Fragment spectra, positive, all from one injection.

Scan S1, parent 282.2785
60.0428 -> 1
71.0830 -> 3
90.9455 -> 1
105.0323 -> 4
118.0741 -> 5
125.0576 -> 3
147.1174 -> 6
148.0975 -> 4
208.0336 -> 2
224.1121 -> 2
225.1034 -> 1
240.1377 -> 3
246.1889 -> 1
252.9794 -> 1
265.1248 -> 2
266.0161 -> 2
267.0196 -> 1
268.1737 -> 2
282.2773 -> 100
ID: Ion formula probably C18H36NO+. May be an in-source fragment. It comes off at 1347 s.

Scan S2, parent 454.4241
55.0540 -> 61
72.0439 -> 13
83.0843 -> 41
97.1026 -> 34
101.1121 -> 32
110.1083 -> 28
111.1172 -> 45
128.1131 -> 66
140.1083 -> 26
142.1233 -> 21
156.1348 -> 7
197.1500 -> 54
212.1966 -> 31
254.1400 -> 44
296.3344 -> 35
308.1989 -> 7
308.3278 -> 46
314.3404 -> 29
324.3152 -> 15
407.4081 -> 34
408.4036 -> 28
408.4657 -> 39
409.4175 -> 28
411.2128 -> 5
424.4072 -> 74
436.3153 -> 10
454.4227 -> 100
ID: Ion formula probably C28H56NO3+. It comes off at 1348 s.

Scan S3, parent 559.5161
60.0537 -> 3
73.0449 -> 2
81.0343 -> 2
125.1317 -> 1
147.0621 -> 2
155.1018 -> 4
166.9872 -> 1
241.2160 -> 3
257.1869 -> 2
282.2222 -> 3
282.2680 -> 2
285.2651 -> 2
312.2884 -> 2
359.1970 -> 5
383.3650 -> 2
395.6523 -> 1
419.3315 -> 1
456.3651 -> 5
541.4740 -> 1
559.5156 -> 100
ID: Ion formula C34H68N2NaO2+; adduct and structure open. Another ion of the same compound would help confirm this. It comes off at 1349 s.

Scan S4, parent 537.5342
59.0601 -> 2
254.2469 -> 3
271.2726 -> 4 C16H35N2O+
281.0517 -> 2
281.2940 -> 64 C18H37N2+
282.2805 -> 58 C18H36NO+
283.2806 -> 10
299.3046 -> 100 C18H39N2O+
300.3078 -> 19
309.3244 -> 3
310.3161 -> 3
519.5189 -> 2
537.5345 -> 61 precursor
ID: Tentatively N-[2-(hexadecanoylamino)ethyl]hexadecanamide, CCCCCCCCCCCCCCCC(=O)NCCNC(=O)CCCCCCCCCCCCCCC or a related isomer (C34H68N2O2, [M+H]+). Class: Fatty Acyls. Confidence 0.65. It comes off at 1350 s.
Chance of each structure for C34H68N2O2 [M+H]+: N-[2-(hexadecanoylamino)ethyl]hexadecanamide, CCCCCCCCCCCCCCCC(=O)NCCNC(=O)CCCCCCCCCCCCCCC, p=0.65 | something else, p=0.35

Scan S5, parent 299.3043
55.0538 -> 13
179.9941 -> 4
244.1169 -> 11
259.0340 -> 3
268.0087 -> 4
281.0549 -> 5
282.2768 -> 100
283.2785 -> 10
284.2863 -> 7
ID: Ion formula C18H39N2O+; adduct and structure open. May be an in-source fragment. It comes off at 1355 s.

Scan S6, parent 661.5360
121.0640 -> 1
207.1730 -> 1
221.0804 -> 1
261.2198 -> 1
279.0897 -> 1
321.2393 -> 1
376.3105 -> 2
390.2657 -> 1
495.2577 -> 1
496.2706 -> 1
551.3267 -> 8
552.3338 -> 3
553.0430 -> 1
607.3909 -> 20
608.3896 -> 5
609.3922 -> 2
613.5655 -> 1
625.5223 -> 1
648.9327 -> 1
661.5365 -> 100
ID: Ion formula probably C39H74NaO6+. This scan alone may not settle the call. It comes off at 1356 s.

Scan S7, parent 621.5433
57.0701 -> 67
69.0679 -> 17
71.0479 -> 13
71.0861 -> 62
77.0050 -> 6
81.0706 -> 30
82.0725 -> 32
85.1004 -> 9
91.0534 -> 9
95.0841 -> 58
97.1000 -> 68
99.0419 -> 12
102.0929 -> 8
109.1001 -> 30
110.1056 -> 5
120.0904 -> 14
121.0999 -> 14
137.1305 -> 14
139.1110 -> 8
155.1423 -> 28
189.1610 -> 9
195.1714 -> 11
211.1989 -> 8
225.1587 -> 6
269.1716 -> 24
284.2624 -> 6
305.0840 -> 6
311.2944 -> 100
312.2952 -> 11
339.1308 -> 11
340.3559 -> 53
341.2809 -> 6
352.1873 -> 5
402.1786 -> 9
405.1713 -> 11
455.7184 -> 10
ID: Ion formula C39H73O5+; adduct and structure open. It comes off at 1359 s.

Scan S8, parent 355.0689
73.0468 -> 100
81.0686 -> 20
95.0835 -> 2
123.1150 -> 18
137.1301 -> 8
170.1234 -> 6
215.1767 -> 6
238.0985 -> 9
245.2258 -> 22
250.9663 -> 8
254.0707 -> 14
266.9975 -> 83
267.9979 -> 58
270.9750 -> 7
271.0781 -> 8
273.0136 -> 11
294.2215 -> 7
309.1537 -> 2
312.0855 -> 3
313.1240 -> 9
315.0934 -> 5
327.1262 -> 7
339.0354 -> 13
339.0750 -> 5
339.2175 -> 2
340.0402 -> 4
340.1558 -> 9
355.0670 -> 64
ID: Likely siloxane background ion. This scan alone may not settle the call. Confidence 0.93. It comes off at 1363 s.

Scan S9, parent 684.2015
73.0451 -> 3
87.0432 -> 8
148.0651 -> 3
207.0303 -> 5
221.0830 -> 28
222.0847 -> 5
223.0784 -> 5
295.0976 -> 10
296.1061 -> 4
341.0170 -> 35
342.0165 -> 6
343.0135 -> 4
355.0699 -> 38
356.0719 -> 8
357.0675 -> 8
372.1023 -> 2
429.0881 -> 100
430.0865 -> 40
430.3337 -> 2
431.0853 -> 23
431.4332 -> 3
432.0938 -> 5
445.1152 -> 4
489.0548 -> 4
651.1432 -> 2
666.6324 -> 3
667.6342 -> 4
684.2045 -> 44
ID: Likely siloxane background ion. Confidence 0.95. It comes off at 1366 s.

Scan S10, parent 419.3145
71.0854 -> 100 C5H11+
72.0885 -> 9
85.1009 -> 28 C6H13+
149.0222 -> 61 C8H5O3+
150.0269 -> 10
169.0378 -> 6
177.1562 -> 5
255.1844 -> 8
291.1534 -> 4
311.2635 -> 4
322.2286 -> 3
322.3506 -> 6
352.1810 -> 3
353.2708 -> 3
381.2288 -> 3
402.3104 -> 4
405.2224 -> 3
ID: Likely formula C26H42O4 ([M+H]+, ion C26H43O4+). Class: Benzene and substituted derivatives. This scan alone may not settle the call. Confidence 0.76. It comes off at 1368 s.
Chance of each structure for C26H42O4 [M+H]+: Diisononyl phthalate, CC(C)CCCCCCOC(=O)c1ccccc1C(=O)OCCCCCCC(C)C, p=0.10 | Octyl decyl phthalate, CCCCCCCCCCOC(=O)c1ccccc1C(=O)OCCCCCCCC, p=0.05 | CC(C)CCCCCCCCCCCOC(=O)c1ccccc1C(=O)OCC(C)C, p=0.05 | CC(C)CCCCCCCOC(=O)c1ccccc1C(=O)OCCCCCC(C)C, p=0.05 | something else, p=0.75

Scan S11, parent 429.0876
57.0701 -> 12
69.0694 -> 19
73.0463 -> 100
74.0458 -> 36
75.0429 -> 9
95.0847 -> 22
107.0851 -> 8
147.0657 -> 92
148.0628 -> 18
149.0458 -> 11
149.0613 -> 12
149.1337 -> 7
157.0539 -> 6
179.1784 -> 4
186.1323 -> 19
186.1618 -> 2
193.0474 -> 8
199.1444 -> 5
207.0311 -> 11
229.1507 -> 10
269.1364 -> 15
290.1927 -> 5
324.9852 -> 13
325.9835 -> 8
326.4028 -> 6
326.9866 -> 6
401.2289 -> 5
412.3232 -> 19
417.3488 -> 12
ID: Likely siloxane background ion. This scan alone may not settle the call. Confidence 0.93. It comes off at 1368 s.

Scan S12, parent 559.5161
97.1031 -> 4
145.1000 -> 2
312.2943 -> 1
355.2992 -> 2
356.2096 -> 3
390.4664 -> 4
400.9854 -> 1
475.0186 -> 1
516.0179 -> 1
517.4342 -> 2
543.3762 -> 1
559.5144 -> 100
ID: Ion formula C34H68N2NaO2+; adduct and structure open. Another ion of the same compound would help confirm this. It comes off at 1372 s.

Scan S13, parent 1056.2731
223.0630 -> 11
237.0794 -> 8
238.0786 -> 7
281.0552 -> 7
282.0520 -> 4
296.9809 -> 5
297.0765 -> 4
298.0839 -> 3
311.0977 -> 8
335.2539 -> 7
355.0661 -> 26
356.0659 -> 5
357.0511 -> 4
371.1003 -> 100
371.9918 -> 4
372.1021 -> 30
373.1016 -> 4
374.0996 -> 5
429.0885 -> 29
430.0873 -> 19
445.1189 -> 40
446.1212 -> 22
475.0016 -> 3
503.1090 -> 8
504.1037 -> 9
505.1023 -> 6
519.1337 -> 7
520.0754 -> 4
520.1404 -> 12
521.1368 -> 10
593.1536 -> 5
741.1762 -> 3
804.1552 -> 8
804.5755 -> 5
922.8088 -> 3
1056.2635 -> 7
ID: Likely siloxane background ion. This scan alone may not settle the call. Confidence 0.93. It comes off at 1379 s.

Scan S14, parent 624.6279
70.0643 -> 23 C4H8N+
71.0861 -> 20 C5H11+
88.0762 -> 54 C4H10NO+
95.0891 -> 16
97.1015 -> 12 C7H13+
106.0843 -> 36
123.1262 -> 6
124.1114 -> 7 C8H14N+
125.1317 -> 8 C9H17+
138.1373 -> 6
176.1490 -> 3
211.1310 -> 19
240.2393 -> 8
243.1730 -> 32
254.1633 -> 8
257.2648 -> 18
283.2631 -> 24 C18H35O2+
292.9114 -> 4
311.2951 -> 100 C20H39O2+
312.2915 -> 7
340.3571 -> 71 C22H46NO+
341.3644 -> 20
342.3586 -> 9
343.0497 -> 34
345.3483 -> 12
358.3640 -> 16
440.2879 -> 11
543.6598 -> 2
609.4683 -> 3
ID: Likely formula C40H81NO3 ([M+H]+, ion C40H82NO3+). Confidence 0.74. It comes off at 1379 s.
Chance of each structure for C40H81NO3 [M+H]+: 2-[2-hydroxyethyl(octadecyl)amino]ethyl octadecanoate, CCCCCCCCCCCCCCCCCCN(CCO)CCOC(=O)CCCCCCCCCCCCCCCCC, p=0.20 | something else, p=0.80

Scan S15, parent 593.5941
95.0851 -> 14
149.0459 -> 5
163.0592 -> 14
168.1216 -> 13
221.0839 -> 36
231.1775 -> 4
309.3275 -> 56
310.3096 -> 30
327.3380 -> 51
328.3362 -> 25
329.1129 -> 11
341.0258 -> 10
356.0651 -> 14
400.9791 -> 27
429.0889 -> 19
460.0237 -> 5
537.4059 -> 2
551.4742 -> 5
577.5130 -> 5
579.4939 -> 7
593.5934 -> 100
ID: Ion formula C38H77N2O2+; adduct and structure open. This scan alone may not settle the call. It comes off at 1384 s.

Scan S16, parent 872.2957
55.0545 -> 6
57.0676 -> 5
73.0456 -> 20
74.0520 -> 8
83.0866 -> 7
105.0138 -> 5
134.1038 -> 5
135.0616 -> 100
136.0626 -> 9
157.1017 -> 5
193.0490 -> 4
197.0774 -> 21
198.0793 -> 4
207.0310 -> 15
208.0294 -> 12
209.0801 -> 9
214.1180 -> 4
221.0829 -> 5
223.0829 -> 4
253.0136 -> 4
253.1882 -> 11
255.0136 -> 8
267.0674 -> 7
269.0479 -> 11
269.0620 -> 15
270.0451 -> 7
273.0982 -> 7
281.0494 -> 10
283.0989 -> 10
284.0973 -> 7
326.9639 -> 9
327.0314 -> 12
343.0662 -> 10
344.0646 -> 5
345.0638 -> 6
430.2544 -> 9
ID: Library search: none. No formula scored well. Small ions: 157.1017 C12H13+, 55.0545 C4H7+. It comes off at 1389 s.

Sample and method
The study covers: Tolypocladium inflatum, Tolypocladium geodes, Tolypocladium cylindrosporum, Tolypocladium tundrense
Acquired on: 6545 Q-TOF LC/MS
Preparation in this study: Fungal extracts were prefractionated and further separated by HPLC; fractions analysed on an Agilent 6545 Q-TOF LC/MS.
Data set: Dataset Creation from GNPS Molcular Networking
